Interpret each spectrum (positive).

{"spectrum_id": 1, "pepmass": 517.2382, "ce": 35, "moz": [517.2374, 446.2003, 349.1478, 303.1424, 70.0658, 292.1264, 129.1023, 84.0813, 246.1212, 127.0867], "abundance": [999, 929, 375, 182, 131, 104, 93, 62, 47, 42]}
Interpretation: Composition C22H34N6NaO7+; not identified further. Another ion of the same compound would help confirm this.

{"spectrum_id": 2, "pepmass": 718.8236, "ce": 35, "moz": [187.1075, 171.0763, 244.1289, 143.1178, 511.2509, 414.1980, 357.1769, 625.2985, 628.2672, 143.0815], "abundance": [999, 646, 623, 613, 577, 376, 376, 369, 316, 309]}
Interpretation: Fragments with one fitting formula: 171.0763 C7H11N2O3+, 143.1178 C7H15N2O+, 143.0815 C6H11N2O2+.

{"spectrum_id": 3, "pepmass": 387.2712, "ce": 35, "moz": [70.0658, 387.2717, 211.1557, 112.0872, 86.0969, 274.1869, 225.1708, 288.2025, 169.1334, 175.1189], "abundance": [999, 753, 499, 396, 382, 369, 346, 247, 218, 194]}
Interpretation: Likely formula C17H34N6O4 ([M+H]+, ion C17H35N6O4+). Likely class: Polypeptides. (p = 0.95).
Candidates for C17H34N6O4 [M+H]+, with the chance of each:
- Arg-Val-Ile, CCC(C)C(NC(=O)C(NC(=O)C(N)CCCN=C(N)N)C(C)C)C(=O)O (0.17)
- Arg-Val-Leu, CC(C)CC(NC(=O)C(NC(=O)C(N)CCCN=C(N)N)C(C)C)C(=O)O (0.09)
- not listed (0.74)
Peak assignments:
- 387.2717 C17H35N6O4+ (precursor)
- 288.2025 C12H26N5O3+ loss of C5H9NO
- 274.1869 C11H24N5O3+ loss of C6H11NO
- 225.1708 C11H21N4O+ loss of C6H14N2O3
- 211.1557 C10H19N4O+ loss of C7H16N2O3
- 175.1189 C6H15N4O2+
- 169.1334 C9H17N2O+
- 112.0872 C5H10N3+
- 86.0969 C5H12N+
- 70.0658 C4H8N+

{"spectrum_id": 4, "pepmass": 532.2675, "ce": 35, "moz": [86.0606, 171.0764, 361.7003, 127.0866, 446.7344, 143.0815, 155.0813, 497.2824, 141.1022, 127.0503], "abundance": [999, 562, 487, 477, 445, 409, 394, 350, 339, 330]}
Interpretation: Fragments with one fitting formula: 171.0764 C7H11N2O3+, 155.0813 C7H11N2O2+, 143.0815 C6H11N2O2+, 141.1022 C7H13N2O+, 127.0866 C6H11N2O+, 127.0503 C5H7N2O2+, 86.0606 C4H8NO+.

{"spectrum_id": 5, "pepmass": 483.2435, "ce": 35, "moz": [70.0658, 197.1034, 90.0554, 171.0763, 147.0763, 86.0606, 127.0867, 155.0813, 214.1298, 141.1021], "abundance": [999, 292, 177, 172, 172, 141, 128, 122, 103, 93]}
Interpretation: Fragments with one fitting formula: 171.0763 C7H11N2O3+, 155.0813 C7H11N2O2+, 147.0763 C5H11N2O3+, 141.1021 C7H13N2O+, 127.0867 C6H11N2O+, 90.0554 C3H8NO2+, 86.0606 C4H8NO+.

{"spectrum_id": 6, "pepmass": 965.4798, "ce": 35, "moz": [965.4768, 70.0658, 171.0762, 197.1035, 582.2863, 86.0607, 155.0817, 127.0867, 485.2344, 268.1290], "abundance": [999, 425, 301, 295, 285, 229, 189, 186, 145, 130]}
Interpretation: Fragments with one fitting formula: 171.0762 C7H11N2O3+, 155.0817 C7H11N2O2+, 127.0867 C6H11N2O+.

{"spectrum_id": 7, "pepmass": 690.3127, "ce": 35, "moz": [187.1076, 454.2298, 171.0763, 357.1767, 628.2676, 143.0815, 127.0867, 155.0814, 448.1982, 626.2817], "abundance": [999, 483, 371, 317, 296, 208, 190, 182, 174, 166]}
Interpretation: Fragments with one fitting formula: 171.0763 C7H11N2O3+, 155.0814 C7H11N2O2+, 143.0815 C6H11N2O2+, 127.0867 C6H11N2O+.

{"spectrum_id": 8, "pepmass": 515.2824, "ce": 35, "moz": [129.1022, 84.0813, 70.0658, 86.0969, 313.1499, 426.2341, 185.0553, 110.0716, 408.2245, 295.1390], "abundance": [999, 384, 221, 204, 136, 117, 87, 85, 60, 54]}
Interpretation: Fragments with one fitting formula: 129.1022 C6H13N2O+, 110.0716 C5H8N3+, 86.0969 C5H12N+, 84.0813 C5H10N+. Commonly read as 86.0969 (leucine or isoleucine immonium), 84.0813 (lysine or pipecolate immonium), though other structures fit.

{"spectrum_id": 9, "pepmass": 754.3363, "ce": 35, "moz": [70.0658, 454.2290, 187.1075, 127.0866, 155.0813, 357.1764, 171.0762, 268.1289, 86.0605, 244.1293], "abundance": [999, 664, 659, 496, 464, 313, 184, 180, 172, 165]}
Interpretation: Fragments with one fitting formula: 171.0762 C7H11N2O3+, 155.0813 C7H11N2O2+, 127.0866 C6H11N2O+, 86.0605 C4H8NO+.

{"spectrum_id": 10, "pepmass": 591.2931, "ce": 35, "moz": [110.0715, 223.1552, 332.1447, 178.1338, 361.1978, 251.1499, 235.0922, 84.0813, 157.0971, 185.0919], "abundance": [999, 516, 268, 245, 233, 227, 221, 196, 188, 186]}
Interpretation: Fragments with one fitting formula: 157.0971 C7H13N2O2+, 110.0715 C5H8N3+, 84.0813 C5H10N+. Commonly read as 110.0715 (histidine immonium), 84.0813 (lysine or pipecolate immonium), though other structures fit.

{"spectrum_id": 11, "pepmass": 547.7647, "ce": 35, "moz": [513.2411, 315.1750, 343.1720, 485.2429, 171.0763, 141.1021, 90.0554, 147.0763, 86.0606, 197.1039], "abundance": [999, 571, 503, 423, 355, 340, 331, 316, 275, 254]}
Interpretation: Fragments with one fitting formula: 171.0763 C7H11N2O3+, 147.0763 C5H11N2O3+, 141.1021 C7H13N2O+, 90.0554 C3H8NO2+, 86.0606 C4H8NO+.

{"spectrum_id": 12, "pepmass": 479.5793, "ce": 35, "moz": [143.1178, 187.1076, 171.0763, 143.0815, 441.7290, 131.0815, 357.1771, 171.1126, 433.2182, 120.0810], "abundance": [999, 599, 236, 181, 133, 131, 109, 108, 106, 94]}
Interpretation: Fragments with one fitting formula: 171.1126 C8H15N2O2+, 171.0763 C7H11N2O3+, 143.1178 C7H15N2O+, 143.0815 C6H11N2O2+, 131.0815 C5H11N2O2+, 120.0810 C8H10N+.

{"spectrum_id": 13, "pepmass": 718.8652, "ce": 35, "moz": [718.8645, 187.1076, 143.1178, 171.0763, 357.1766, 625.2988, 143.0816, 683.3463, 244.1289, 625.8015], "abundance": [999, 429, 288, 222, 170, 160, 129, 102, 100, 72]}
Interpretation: Fragments with one fitting formula: 171.0763 C7H11N2O3+, 143.1178 C7H15N2O+, 143.0816 C6H11N2O2+.

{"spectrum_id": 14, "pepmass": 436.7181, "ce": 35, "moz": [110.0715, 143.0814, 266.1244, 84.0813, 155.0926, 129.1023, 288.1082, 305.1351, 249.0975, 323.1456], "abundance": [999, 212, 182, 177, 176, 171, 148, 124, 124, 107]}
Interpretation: Fragments with one fitting formula: 155.0926 C6H11N4O+, 143.0814 C6H11N2O2+, 129.1023 C6H13N2O+, 110.0715 C5H8N3+, 84.0813 C5H10N+. Commonly read as 110.0715 (histidine immonium), 84.0813 (lysine or pipecolate immonium), though other structures fit.

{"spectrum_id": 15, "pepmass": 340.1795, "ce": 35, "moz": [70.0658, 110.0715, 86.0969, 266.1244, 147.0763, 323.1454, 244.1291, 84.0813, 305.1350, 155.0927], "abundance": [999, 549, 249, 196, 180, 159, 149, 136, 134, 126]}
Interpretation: Fragments with one fitting formula: 155.0927 C6H11N4O+, 110.0715 C5H8N3+, 86.0969 C5H12N+, 84.0813 C5H10N+. Commonly read as 110.0715 (histidine immonium), 86.0969 (leucine or isoleucine immonium), though other structures fit.

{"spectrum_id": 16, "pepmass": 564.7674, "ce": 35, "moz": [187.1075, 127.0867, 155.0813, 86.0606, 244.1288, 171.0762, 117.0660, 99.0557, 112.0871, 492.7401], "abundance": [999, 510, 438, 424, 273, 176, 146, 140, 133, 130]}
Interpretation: Fragments with one fitting formula: 171.0762 C7H11N2O3+, 155.0813 C7H11N2O2+, 127.0867 C6H11N2O+, 117.0660 C4H9N2O2+, 112.0871 C5H10N3+, 99.0557 C4H7N2O+, 86.0606 C4H8NO+.

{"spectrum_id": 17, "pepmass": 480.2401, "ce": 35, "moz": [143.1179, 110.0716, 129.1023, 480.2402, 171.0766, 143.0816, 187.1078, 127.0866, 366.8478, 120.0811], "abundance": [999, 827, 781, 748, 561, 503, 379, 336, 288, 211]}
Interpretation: Fragments with one fitting formula: 171.0766 C7H11N2O3+, 143.1179 C7H15N2O+, 143.0816 C6H11N2O2+, 129.1023 C6H13N2O+, 127.0866 C6H11N2O+, 120.0811 C8H10N+, 110.0716 C5H8N3+. Commonly read as 120.0811 (phenylalanine immonium), 110.0716 (histidine immonium), though other structures fit.

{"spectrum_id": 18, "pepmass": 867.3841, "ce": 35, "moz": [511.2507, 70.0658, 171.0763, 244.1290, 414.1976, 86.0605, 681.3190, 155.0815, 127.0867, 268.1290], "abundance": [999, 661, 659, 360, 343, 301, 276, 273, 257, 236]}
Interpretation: Tentative composition C36H55N10O15+. (p = 0.54).
Peak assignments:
- 268.1290 C12H18N3O4+
- 244.1290 C10H18N3O4+
- 171.0763 C7H11N2O3+
- 155.0815 C7H11N2O2+
- 127.0867 C6H11N2O+
- 86.0605 C4H8NO+
- 70.0658 C4H8N+

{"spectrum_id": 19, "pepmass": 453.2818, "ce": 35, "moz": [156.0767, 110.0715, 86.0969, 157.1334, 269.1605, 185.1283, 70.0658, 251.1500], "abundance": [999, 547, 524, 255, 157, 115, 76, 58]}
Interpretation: [M+H]+ of C21H36N6O5; a weak lead is Ala-Leu-Leu-His, CC(C)CC(NC(=O)C(C)N)C(=O)NC(CC(C)C)C(=O)NC(Cc1cnc[nH]1)C(=O)O or something close to it. (p = 0.52).
Peak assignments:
- 269.1605 C12H21N4O3+ loss of C9H16N2O2
- 251.1500 C12H19N4O2+
- 185.1283 C9H17N2O2+
- 157.1334 C8H17N2O+
- 156.0767 C6H10N3O2+
- 110.0715 C5H8N3+
- 86.0969 C5H12N+
- 70.0658 C4H8N+

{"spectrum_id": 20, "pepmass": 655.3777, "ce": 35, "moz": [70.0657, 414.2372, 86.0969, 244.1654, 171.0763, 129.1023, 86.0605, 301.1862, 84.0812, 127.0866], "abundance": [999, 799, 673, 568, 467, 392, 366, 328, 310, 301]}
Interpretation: Likely formula C29H50N8O9 ([M+H]+, ion C29H51N8O9+). (p = 0.81).
Peak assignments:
- 301.1862 C11H23N7O3+•
- 244.1654 C11H22N3O3+
- 171.0763 C7H11N2O3+
- 129.1023 C6H13N2O+
- 127.0866 C6H11N2O+
- 86.0969 C5H12N+
- 86.0605 C4H8NO+
- 84.0812 C5H10N+
- 70.0657 C4H8N+

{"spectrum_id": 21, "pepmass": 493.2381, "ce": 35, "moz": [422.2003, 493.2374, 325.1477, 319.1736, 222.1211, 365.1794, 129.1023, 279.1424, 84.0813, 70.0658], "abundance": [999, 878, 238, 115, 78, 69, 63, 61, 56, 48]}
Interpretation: Tentative composition C20H34N6NaO7+. (p = 0.75).
Peak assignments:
- 493.2374 C20H34N6NaO7+ (precursor)
- 422.2003 C17H29N5NaO6+ loss of C3H5NO
- 222.1211 C9H17N3NaO2+
- 129.1023 C6H13N2O+
- 84.0813 C5H10N+
- 70.0658 C4H8N+

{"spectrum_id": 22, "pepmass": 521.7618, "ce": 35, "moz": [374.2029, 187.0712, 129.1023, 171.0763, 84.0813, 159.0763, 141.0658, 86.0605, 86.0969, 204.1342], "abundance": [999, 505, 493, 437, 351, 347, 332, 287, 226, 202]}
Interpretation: Fragments with one fitting formula: 171.0763 C7H11N2O3+, 159.0763 C6H11N2O3+, 141.0658 C6H9N2O2+, 129.1023 C6H13N2O+, 86.0969 C5H12N+, 86.0605 C4H8NO+, 84.0813 C5H10N+. Commonly read as 86.0969 (leucine or isoleucine immonium), 84.0813 (lysine or pipecolate immonium), though other structures fit.

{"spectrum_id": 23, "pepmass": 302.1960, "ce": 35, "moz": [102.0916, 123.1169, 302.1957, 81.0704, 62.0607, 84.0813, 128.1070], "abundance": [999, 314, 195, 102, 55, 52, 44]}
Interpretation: Tentatively CC1(C)CC(OC(=O)CCC(=O)O)CC(C)(C)N1CCO (C15H27NO5, [M+H]+). (p = 0.65).
Candidates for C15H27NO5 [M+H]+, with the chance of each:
- CC1(C)CC(OC(=O)CCC(=O)O)CC(C)(C)N1CCO (0.65)
- CC1(C)CC(O)CC(C)(C)N1CCOC(=O)CCC(=O)O (0.05)
- CCON1C(C)(C)CC(OC(=O)CCC(=O)O)CC1(C)C (0.04)
- CC(O)N1C(C)(C)CC(OC(=O)CCC(=O)O)CC1(C)C (0.03)
- not listed (0.23)
Peak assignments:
- 302.1957 C15H28NO5+ (precursor)
- 128.1070 C7H14NO+ loss of C8H14O4
- 123.1169 C9H15+ loss of C6H13NO5
- 102.0916 C5H12NO+
- 84.0813 C5H10N+
- 81.0704 C6H9+
- 62.0607 C2H8NO+

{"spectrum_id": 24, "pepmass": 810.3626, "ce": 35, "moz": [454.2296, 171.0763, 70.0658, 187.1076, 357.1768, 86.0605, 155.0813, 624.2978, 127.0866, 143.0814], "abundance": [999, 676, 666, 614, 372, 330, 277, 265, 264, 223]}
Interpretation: Likely formula C34H51N9O14 ([M+H]+, ion C34H52N9O14+). (p = 0.74).
Candidates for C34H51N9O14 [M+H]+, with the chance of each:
- CC(NC(=O)C1CCCN1C(=O)CNC(=O)C1CC(O)CN1C(=O)C1CCCN1C(=O)CNC(=O)C1CC(O)CN1C(=O)C(CCC(=O)O)NC(=O)CN)C(=O)O (in silico) (0.14)
- not listed (0.86)
Peak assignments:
- 187.1076 C8H15N2O3+
- 171.0763 C7H11N2O3+
- 155.0813 C7H11N2O2+
- 143.0814 C6H11N2O2+
- 127.0866 C6H11N2O+
- 86.0605 C4H8NO+
- 70.0658 C4H8N+

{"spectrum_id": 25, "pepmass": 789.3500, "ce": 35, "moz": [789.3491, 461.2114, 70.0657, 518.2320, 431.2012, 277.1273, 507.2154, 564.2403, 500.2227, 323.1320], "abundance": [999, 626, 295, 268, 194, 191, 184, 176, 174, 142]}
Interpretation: Tentative composition C32H50N10NaO12+. Another ion of the same compound would help confirm this. (p = 0.70).
Peak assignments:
- 789.3491 C32H50N10NaO12+ (precursor)
- 564.2403 C22H35N7NaO9+
- 70.0657 C4H8N+

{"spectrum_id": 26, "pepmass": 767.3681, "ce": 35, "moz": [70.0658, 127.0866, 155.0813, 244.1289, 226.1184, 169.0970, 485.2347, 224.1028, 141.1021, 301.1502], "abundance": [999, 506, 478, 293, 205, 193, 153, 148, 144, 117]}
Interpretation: Tentative composition C32H51N10O12+. (p = 0.71).
Candidates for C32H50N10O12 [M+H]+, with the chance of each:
- CC(NC(=O)C1CCCN1C(=O)CN)C(=O)NCC(=O)N1CCCC1C(=O)NC(CO)C(=O)NCC(=O)N1CCCC1C(=O)NC(C)C(=O)NCC(=O)O (in silico) (0.12)
- not listed (0.88)
Peak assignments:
- 244.1289 C10H18N3O4+
- 226.1184 C10H16N3O3+
- 224.1028 C10H14N3O3+
- 169.0970 C8H13N2O2+
- 155.0813 C7H11N2O2+
- 141.1021 C7H13N2O+
- 127.0866 C6H11N2O+
- 70.0658 C4H8N+

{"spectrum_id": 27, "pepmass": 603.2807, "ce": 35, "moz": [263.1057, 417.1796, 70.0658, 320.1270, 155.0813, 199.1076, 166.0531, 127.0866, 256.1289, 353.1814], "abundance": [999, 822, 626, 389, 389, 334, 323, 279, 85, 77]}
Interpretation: Likely formula C25H42N6O9S ([M+H]+, ion C25H43N6O9S+). Likely class: Polypeptides. (p = 0.72).
Peak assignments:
- 417.1796 C17H29N4O6S+ loss of C8H14N2O3
- 256.1289 C11H18N3O4+
- 199.1076 C9H15N2O3+
- 166.0531 C5H12NO3S+
- 155.0813 C7H11N2O2+
- 127.0866 C6H11N2O+
- 70.0658 C4H8N+

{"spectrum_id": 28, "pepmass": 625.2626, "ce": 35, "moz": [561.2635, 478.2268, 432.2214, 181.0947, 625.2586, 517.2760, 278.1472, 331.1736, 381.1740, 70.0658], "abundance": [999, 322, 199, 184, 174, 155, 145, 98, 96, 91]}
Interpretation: Tentative composition C25H42N6NaO9S+. Another ion of the same compound would help confirm this. (p = 0.83).
Peak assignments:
- 625.2586 C25H42N6NaO9S+ (precursor)
- 561.2635 C24H38N6NaO8+ loss of CH4OS
- 517.2760 C23H38N6NaO6+ loss of C2H4O3S
- 478.2268 C20H33N5NaO7+ loss of C5H9NO2S
- 181.0947 C7H14N2NaO2+
- 70.0658 C4H8N+

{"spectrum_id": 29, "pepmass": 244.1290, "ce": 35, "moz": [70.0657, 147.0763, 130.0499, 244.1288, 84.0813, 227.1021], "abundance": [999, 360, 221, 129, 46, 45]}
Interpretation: [M+H]+ of C10H17N3O4; probably Pro-Gln, NC(=O)CCC(NC(=O)C1CCCN1)C(=O)O or a near isomer. Likely class: Carboxylic acids and derivatives. (p = 0.83).
Candidates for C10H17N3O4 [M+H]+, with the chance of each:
- Pro-Gln, NC(=O)CCC(NC(=O)C1CCCN1)C(=O)O (0.83)
- not listed (0.17)
Peak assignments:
- 244.1288 C10H18N3O4+ (precursor)
- 227.1021 C10H15N2O4+ loss of NH3
- 147.0763 C5H11N2O3+ loss of C5H7NO
- 130.0499 C5H8NO3+ loss of C5H10N2O
- 84.0813 C5H10N+ loss of C5H8N2O4
- 70.0657 C4H8N+ loss of C6H10N2O4

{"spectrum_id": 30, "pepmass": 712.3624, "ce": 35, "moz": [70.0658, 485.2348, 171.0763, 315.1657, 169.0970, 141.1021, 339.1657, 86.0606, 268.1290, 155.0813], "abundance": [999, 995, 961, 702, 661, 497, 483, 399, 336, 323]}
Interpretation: Tentative composition C30H50N9O11+. This spectrum alone may not be enough to confirm it. (p = 0.55).
Peak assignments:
- 339.1657 C14H27O9+
- 268.1290 C12H18N3O4+
- 171.0763 C7H11N2O3+
- 169.0970 C8H13N2O2+
- 155.0813 C7H11N2O2+
- 141.1021 C7H13N2O+
- 86.0606 C4H8NO+
- 70.0658 C4H8N+
